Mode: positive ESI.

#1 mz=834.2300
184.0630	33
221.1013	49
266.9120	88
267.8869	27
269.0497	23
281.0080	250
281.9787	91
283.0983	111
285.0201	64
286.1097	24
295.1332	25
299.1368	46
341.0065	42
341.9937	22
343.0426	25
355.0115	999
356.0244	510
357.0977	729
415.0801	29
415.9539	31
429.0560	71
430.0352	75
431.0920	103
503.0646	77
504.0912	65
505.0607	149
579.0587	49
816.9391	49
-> Likely siloxane background ion. This scan alone may not settle the call. Estimated probability 0.86. Retention time: 1406 s.

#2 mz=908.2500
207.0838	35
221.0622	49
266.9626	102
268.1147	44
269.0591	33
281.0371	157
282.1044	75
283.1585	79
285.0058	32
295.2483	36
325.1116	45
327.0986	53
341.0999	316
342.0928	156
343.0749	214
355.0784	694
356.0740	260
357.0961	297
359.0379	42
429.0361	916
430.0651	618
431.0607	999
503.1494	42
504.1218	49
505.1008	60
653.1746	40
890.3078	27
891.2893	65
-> Likely siloxane background ion. This scan alone may not settle the call. Estimated probability 0.93. Retention time: 1442 s.

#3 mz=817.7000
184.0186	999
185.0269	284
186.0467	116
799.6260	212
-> Ion formula probably C47H96N2O6P+. What was isolated is the M+2 isotope of that ion. Retention time: 1447 s.

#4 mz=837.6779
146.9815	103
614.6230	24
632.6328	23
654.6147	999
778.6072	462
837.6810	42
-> Likely the lipid SM 42:1;O2 (C47H95N2O6P, [M+Na]+). Estimated probability 0.83. Retention time: 1448 s.
Peak formulas, by exact mass: 146.9815 = C2H5NaO4P+ | 778.6072 = C44H86NNaO6P+ | 837.6810 = C47H95N2NaO6P+ (precursor)

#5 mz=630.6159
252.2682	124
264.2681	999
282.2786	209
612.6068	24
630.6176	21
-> Tentatively the lipid Cer 42:2;O2 (C42H81NO3, [M+H-H2O]+). Estimated probability 0.67. Retention time: 1452 s.
Peak formulas, by exact mass: 252.2682 = C17H34N+ | 264.2681 = C18H34N+ | 282.2786 = C18H36NO+ | 630.6176 = C42H80NO2+ (precursor)

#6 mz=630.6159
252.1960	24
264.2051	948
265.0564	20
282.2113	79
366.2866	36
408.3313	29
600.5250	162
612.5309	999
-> Composition C42H80NO2+; not identified further. This scan alone may not settle the call. Some main peaks are unassigned, so the spectrum may be mixed. Retention time: 1453 s.

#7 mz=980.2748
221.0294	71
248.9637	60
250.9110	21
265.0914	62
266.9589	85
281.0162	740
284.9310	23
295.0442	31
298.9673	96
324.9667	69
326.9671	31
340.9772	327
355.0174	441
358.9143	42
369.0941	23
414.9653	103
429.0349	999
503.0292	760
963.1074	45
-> Likely siloxane background ion. This scan alone may not settle the call. Estimated probability 0.93. Retention time: 1463 s.

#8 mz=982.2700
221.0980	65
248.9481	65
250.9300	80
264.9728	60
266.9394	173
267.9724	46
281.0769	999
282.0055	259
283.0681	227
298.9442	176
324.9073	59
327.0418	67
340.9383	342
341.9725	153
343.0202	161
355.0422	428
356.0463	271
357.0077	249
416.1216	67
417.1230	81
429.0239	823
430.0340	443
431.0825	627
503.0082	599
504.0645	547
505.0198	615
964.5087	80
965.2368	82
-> Likely siloxane background ion. This scan alone may not settle the call. Estimated probability 0.93. Retention time: 1473 s.

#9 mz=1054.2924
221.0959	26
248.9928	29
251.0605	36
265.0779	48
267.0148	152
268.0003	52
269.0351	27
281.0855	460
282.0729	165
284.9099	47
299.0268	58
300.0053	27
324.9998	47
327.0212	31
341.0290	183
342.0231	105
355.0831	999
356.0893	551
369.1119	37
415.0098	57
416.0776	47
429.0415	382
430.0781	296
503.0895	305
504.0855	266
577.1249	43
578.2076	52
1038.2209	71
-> Likely siloxane background ion. This scan alone may not settle the call. Estimated probability 0.93. Retention time: 1491 s.

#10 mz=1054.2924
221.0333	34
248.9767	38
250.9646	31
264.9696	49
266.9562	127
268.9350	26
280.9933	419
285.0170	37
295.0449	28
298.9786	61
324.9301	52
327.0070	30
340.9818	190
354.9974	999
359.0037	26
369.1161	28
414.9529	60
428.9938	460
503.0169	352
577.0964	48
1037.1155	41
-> Likely siloxane background ion. This scan alone may not settle the call. Estimated probability 0.93. Retention time: 1492 s.

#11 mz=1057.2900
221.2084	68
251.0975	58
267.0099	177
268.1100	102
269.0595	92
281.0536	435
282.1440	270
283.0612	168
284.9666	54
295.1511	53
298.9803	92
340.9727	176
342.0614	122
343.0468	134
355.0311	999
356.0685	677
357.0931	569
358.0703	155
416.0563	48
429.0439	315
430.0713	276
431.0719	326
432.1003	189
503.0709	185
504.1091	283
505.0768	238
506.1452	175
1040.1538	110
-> Likely siloxane background ion. This scan alone may not settle the call. Estimated probability 0.93. Retention time: 1492 s.

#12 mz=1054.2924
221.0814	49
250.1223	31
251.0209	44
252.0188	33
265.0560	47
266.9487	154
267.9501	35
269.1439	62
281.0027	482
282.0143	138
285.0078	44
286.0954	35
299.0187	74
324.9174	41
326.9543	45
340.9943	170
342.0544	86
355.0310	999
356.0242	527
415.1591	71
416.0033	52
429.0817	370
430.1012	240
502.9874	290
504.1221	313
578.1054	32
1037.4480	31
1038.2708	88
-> Likely siloxane background ion. This scan alone may not settle the call. Estimated probability 0.93. Retention time: 1500 s.

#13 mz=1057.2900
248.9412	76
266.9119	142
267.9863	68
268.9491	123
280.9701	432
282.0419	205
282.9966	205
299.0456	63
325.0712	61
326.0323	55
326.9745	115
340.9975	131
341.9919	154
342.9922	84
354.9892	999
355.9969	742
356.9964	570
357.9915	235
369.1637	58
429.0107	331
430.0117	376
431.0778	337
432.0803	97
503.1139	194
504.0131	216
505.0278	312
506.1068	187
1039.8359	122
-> Likely siloxane background ion. This scan alone may not settle the call. Estimated probability 0.93. Retention time: 1501 s.

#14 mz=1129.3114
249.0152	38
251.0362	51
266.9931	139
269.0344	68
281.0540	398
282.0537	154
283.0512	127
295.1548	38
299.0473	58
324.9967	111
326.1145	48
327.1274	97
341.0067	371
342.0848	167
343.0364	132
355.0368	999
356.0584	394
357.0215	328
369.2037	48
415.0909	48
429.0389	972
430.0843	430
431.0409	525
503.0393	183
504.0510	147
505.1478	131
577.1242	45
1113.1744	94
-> Likely siloxane background ion. This scan alone may not settle the call. Estimated probability 0.93. Retention time: 1515 s.

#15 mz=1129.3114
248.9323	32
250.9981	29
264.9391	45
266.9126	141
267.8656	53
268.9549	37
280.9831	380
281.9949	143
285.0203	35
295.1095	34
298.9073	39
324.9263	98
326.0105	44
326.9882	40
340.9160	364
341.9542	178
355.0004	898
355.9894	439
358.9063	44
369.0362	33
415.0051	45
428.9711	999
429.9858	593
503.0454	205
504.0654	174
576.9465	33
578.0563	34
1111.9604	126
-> Likely siloxane background ion. This scan alone may not settle the call. Estimated probability 0.93. Retention time: 1515 s.

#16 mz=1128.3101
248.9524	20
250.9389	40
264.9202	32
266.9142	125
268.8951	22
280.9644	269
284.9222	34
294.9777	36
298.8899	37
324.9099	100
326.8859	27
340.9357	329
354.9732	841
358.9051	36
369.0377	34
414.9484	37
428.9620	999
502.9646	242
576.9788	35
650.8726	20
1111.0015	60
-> Likely siloxane background ion. This scan alone may not settle the call. Estimated probability 0.93. Retention time: 1515 s.

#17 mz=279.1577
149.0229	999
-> C16H23O4+; most likely C16H22O4 as [M+H]+. No structure assigned. Class: Benzene and substituted derivatives. Estimated probability 0.77. Retention time: 1524 s.
Peak formulas, by exact mass: 149.0229 = C8H5O3+
Ranked candidates for C16H22O4 [M+H]+: Dibutyl phthalate, CCCCOC(=O)c1ccccc1C(=O)OCCCC 27% | Diisobutyl phthalate, CC(C)COC(=O)c1ccccc1C(=O)OCC(C)C 6% | Octyl hydrogen phthalate, CCCCCCCCOC(=O)c1ccccc1C(=O)O 5% | none of these 62%

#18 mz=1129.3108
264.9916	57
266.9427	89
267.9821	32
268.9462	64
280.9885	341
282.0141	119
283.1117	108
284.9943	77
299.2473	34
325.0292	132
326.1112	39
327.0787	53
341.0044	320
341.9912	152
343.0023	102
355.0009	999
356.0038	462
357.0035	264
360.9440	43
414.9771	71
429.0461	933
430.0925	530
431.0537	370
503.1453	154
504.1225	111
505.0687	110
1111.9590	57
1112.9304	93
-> Likely siloxane background ion. This scan alone may not settle the call. Estimated probability 0.93. Retention time: 1526 s.

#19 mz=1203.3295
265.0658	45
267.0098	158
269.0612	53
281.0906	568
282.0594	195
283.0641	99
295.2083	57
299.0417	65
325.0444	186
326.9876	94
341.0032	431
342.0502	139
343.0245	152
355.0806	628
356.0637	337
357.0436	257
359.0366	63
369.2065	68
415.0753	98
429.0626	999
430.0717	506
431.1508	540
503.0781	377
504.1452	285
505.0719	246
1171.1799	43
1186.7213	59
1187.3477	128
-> Likely siloxane background ion. This scan alone may not settle the call. Estimated probability 0.93. Retention time: 1535 s.

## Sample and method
Sample origin: Homo sapiens
Acquired on: LTQ Velos ETD
Preparation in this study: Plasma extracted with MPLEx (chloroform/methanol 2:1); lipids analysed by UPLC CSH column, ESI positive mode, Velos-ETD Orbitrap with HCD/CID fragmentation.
Material: blood plasma
Clinical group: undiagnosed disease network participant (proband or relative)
Method: LC-MS/MS lipidomics, positive mode
Data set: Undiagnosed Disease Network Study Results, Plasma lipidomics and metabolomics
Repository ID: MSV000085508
